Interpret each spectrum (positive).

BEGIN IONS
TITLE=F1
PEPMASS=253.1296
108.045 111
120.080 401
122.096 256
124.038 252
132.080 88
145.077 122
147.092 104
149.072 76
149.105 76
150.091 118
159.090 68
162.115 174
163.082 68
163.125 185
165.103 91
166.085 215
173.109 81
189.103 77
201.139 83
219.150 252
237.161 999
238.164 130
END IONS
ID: Composition C11H17N4O3+; not identified further. This scan alone may not settle the call. Retention 0.7 min.

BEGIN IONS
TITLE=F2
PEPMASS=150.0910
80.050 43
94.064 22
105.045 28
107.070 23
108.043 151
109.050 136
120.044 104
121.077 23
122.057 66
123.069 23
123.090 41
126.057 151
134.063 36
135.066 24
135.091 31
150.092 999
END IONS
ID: Neutral losses: C3H6 to 108.043. By mass alone: 105.045 C6H5N2+, 80.050 C5H6N+. Retention 0.4 min.

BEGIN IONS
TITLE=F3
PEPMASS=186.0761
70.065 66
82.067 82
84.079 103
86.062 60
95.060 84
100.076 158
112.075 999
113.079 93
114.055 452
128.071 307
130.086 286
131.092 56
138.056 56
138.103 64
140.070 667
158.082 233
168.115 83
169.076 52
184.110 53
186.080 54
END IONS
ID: C8H12NO4+; most likely C8H11NO4 as [M+H]+. No structure assigned. Retention 0.4 min.
Peak formulas, by exact mass: 70.065 C4H8N+; 100.076 C5H10NO+ loss of C3H2O3; 112.075 C6H10NO+ loss of C2H2O3; 114.055 C5H8NO2+ loss of C3H4O2; 128.071 C6H10NO2+ loss of C2H2O2; 130.086 C6H12NO2+ loss of C2O2; 140.070 C7H10NO2+ loss of CH2O2; 158.082 C7H12NO3+ loss of CO

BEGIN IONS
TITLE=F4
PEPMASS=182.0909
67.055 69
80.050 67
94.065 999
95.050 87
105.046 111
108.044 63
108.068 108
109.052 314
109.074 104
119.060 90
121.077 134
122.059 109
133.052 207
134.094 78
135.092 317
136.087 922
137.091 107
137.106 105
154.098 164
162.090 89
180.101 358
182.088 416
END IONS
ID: By mass alone: 136.087 C7H10N3+, 119.060 C7H7N2+, 95.050 C6H7O+, 94.065 C6H8N+, 80.050 C5H6N+, 67.055 C5H7+. Retention 0.4 min.

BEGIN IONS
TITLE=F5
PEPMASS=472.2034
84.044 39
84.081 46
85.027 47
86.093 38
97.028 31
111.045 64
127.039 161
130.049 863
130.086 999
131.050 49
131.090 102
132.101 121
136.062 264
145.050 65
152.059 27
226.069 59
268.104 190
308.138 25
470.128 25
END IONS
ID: By mass alone: 145.050 C7H5N4+, 136.062 C5H6N5+, 130.086 C6H12NO2+, 130.049 C5H8NO3+, 127.039 C6H7O3+. Often a marker: 136.062 (protonated adenine); isomers are possible. Retention 0.3 min.

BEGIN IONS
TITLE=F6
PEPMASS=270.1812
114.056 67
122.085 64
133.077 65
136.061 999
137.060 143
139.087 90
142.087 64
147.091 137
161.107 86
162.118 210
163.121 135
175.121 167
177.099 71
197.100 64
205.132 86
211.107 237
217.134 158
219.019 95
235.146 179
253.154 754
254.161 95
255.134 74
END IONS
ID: Neutral losses: NH3 to 253.154, C3H9N to 211.107. By mass alone: 139.087 C7H11N2O+, 137.060 C8H9O2+. Retention 0.4 min.

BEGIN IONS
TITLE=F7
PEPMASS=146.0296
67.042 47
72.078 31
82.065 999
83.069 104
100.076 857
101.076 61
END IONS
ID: Unknown. Retention 0.2 min.

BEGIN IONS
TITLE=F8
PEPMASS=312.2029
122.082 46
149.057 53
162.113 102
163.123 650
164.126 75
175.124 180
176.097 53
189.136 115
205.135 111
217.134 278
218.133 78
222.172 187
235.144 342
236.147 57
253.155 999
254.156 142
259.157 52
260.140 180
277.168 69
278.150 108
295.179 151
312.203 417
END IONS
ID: Ion formula probably C14H26N5O3+. Retention 0.8 min.
Peak formulas, by exact mass: 162.113 C7H16NO3+; 163.123 C10H15N2+; 175.124 C11H15N2+; 217.134 C13H17N2O+ loss of CH9N3O2; 222.172 C11H20N5+ loss of C3H6O3; 235.144 C13H19N2O2+ loss of CH7N3O; 253.155 C13H21N2O3+ loss of CH5N3; 312.203 C14H26N5O3+ (precursor)

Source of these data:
Source given for the study: food metagenome
Instrument: maXis
Material: peanut butter
Extract: ethanol
Setting: food
Food type: Peanut_butter_reduced_sugar
Method: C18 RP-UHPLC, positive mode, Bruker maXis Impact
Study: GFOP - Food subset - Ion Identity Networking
